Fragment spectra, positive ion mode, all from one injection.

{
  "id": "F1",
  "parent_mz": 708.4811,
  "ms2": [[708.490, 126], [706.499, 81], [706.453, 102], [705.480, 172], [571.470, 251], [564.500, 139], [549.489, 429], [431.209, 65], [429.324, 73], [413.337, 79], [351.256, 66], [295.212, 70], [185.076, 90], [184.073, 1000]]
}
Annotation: Tentative composition C36H71NO10P+. Likely class: Glycerophospholipids. Confidence 0.75. It comes off at 8.4 min.
Peaks: 184.073: C5H15NO4P+; 295.212: C14H31O6+; 549.489: C35H65O4+ loss of CH6NO6P; 564.500: C35H66NO4+ loss of CH5O6P

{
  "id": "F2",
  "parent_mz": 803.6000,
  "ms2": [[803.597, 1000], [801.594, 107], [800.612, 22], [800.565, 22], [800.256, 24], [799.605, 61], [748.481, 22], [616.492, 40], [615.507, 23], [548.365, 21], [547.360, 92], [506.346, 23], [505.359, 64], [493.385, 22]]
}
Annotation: Tentative composition C46H84NaO9+. This ion alone may not settle the call. It comes off at 11.3 min.

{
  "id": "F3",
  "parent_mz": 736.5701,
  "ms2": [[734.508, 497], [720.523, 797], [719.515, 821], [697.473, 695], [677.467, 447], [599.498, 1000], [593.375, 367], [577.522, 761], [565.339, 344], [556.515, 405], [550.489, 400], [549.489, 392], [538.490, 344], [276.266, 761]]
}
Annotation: Tentative composition C43H78NO8+. This scan alone may not settle the call. It comes off at 10.0 min.

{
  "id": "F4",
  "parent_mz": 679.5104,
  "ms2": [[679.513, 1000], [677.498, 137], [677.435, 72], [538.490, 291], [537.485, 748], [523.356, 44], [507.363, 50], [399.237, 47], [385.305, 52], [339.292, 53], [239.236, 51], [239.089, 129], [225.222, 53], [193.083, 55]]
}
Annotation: Tentative composition C36H73NO8P+. The selected precursor is its M+1 isotope peak. Confidence 0.61. It comes off at 9.6 min.

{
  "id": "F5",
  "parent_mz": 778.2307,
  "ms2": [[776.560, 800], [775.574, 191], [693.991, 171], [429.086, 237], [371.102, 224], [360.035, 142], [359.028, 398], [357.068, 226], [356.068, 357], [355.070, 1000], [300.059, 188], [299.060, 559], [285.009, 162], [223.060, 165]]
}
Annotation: Reads as siloxane background ion. Confidence 0.95. It comes off at 10.0 min.

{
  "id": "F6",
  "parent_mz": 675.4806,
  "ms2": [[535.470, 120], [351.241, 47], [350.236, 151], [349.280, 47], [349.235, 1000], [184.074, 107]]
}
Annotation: Tentative composition C38H68NaO8+. Confidence 0.64. It comes off at 6.9 min.
Peaks: 184.074: C9H12O4+•; 349.235: C19H34NaO4+

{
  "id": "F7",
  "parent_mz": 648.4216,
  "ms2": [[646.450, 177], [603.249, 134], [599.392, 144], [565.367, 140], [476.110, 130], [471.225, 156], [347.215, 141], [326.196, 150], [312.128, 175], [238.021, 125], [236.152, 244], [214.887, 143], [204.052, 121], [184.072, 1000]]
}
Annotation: Tentatively the lipid PS 27:0 (C33H64NO10P, [M+H-H2O]+). Confidence 0.58. It comes off at 7.1 min.
Peaks: 184.072: C5H15NO4P+; 326.196: C17H28NO5+; 565.367: C32H54O6P+ loss of CH9NO3; 599.392: C32H58NO7P+•

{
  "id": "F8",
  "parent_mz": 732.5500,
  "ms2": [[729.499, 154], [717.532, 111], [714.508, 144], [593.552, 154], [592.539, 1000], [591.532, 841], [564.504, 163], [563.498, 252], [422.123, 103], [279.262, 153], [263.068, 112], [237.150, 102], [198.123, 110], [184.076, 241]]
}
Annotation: Tentative composition C40H79NO8P+. It comes off at 7.4 min.

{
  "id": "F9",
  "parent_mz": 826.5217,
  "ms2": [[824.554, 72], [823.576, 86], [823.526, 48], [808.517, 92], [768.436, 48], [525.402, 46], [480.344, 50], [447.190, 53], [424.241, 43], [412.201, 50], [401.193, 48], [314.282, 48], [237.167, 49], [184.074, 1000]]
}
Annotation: Likely formula C44H76NO11P ([M+H]+, ion C44H77NO11P+). Likely class: Glycerophospholipids. Confidence 0.75. It comes off at 7.4 min.
Peaks: 184.074: C5H15NO4P+; 401.193: C16H34O9P+; 480.344: C24H51NO6P+

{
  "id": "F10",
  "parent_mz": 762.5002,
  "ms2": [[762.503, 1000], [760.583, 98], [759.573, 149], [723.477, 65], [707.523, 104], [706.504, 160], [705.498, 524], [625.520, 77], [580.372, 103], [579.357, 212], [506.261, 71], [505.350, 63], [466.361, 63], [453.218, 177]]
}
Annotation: Tentative composition C41H74NNaO8P+. This scan alone may not settle the call. It comes off at 11.1 min.

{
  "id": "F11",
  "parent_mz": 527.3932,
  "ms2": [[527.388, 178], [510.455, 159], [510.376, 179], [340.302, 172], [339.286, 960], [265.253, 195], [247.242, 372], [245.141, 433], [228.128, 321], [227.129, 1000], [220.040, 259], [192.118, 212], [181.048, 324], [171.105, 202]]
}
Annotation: Composition C30H55O7+; not identified further. This scan alone may not settle the call. It comes off at 8.8 min.

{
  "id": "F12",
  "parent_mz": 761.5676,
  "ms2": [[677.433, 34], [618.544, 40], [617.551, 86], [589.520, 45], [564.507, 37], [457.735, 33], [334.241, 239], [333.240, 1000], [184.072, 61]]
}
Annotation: Tentative composition C42H82O9P+. It comes off at 8.1 min.

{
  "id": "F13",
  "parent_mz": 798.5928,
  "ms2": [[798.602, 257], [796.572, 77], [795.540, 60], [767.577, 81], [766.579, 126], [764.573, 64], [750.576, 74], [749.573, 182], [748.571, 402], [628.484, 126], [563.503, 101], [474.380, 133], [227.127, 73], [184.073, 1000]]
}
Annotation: Tentative composition C45H83NO8P+. The selected precursor is its M+2 isotope peak. Confidence 0.54. It comes off at 9.4 min.

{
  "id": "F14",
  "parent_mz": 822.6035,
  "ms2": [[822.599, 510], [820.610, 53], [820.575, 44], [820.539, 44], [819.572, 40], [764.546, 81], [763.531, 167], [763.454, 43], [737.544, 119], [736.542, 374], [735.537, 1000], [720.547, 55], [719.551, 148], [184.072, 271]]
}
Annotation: Tentative composition C47H85NO8P+. It comes off at 8.6 min.
Peaks: 184.072: C5H15NO4P+; 719.551: C46H73NO5+•; 720.547: C46H75NO3P+ loss of CH10O5; 735.537: C46H74NO4P+•; 822.599: C47H85NO8P+ precursor

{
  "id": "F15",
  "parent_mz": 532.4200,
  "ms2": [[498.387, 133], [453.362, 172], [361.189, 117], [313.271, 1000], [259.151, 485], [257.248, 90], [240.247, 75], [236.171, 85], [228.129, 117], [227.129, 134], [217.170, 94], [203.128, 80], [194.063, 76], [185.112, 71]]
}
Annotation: Tentative composition C29H58NO7+. It comes off at 9.3 min.

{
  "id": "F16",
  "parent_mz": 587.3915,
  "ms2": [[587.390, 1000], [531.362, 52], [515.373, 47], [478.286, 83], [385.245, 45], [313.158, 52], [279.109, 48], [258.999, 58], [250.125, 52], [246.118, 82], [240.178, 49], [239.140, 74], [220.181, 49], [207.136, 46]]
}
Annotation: Tentative composition C30H60KO8+. This ion alone may not settle the call. It comes off at 9.1 min.

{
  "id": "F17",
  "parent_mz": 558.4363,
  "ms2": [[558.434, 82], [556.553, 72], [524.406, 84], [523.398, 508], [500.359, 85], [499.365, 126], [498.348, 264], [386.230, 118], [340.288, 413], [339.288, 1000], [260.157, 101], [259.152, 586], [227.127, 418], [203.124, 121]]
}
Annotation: Precursor loses H2O + NH3 to 523.398, C3H9N to 499.365. No confident formula. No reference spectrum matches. It comes off at 9.4 min.

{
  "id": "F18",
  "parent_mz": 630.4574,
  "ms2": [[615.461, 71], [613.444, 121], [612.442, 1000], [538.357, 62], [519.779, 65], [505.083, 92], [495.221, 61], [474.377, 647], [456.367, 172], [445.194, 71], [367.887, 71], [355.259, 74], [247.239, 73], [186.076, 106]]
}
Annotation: Tentative composition C34H64NO9+. It comes off at 7.1 min.

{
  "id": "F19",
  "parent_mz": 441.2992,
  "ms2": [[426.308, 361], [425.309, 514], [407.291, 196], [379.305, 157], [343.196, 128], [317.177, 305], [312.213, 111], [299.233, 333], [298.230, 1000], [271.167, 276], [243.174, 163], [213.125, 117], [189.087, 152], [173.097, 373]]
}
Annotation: Tentative composition C28H41O4+. It comes off at 7.2 min.

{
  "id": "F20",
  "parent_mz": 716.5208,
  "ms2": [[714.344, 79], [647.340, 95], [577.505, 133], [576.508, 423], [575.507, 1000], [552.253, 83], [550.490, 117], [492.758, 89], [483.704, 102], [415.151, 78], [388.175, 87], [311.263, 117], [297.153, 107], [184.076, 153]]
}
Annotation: Composition C39H75NO8P+; not identified further. It comes off at 6.8 min.

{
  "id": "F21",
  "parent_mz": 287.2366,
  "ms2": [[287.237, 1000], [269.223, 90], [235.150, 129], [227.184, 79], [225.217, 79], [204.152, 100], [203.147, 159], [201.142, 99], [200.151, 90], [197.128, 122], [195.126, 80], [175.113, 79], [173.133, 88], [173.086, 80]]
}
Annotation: Tentative composition C20H31O+. This ion alone may not settle the call. It comes off at 8.1 min.

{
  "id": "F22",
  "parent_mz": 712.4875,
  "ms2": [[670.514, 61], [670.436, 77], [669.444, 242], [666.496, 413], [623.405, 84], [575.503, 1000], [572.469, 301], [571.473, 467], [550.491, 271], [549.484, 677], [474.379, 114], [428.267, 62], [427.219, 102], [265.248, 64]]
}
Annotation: Likely formula C37H72NO8P ([M+Na]+, ion C37H72NNaO8P+). Likely class: Glycerophospholipids. Confidence 0.75. It comes off at 7.8 min.
Peaks: 549.484: C33H66NaO4+ loss of C4H6NO4P; 623.405: C33H61NaO7P+ loss of C4H11NO; 669.444: C35H67NaO8P+ loss of C2H5N

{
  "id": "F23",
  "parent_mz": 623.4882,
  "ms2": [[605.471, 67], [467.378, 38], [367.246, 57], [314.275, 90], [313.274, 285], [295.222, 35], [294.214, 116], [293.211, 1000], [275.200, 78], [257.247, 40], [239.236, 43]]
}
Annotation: Tentative composition C37H67O7+. This ion alone may not settle the call. Confidence 0.63. It comes off at 9.9 min.
Peaks: 275.200: C18H27O2+; 293.211: C18H29O3+; 313.274: C19H37O3+

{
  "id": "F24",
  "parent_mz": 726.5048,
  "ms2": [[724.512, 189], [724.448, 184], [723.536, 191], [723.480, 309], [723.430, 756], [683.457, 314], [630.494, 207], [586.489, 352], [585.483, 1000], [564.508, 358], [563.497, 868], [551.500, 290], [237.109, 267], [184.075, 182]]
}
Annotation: Tentative composition C40H73NO8P+. It comes off at 9.0 min.

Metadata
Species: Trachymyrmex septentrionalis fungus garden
MS platform: maXis
Material: fungus garden
Method: C18 reversed phase, ESI, maXis Q-TOF
Extract: dichloromethane/methanol
Study: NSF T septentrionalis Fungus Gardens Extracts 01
